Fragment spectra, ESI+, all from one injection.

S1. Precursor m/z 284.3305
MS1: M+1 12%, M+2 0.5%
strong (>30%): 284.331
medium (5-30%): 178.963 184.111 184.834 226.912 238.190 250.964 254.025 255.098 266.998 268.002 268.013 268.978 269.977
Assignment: Ion formula probably C19H42N+. tR 24.8 min. Energy setting: 15.

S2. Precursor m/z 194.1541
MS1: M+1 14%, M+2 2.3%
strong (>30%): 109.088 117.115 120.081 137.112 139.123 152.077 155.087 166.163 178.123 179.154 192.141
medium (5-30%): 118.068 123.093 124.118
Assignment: Ion formula probably C12H20NO+. Some main peaks are unassigned, so the spectrum may be mixed. tR 24.9 min. Energy setting: 15.

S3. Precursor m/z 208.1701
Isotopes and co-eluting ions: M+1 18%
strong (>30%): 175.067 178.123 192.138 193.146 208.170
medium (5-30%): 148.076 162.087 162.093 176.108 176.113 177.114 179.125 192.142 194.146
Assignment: Tentative formulas, best first: C13H22NO+ (39% of fragment height). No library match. tR 24.9 min. Energy setting: 15.

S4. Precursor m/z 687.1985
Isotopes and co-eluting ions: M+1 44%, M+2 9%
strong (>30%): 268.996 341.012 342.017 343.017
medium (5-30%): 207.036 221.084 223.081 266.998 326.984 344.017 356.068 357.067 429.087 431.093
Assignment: Likely siloxane background ion. This scan alone may not settle the call. Confidence 0.93. tR 24.9 min. Energy setting: 15.

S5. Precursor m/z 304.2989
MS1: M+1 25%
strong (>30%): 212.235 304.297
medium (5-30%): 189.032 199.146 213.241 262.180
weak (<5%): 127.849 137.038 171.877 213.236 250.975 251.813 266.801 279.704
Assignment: Ion formula probably C21H38N+. tR 24.6 min. Energy setting: 15.

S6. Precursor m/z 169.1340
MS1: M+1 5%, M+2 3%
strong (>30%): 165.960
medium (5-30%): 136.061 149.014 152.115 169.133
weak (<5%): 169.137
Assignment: Ion formula probably C9H17N2O+. This scan alone may not settle the call. Some main peaks are unassigned, so the spectrum may be mixed. tR 24.4 min. Energy setting: 15.

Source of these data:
Mass spectrometer: Waters SYNAPT G2-S
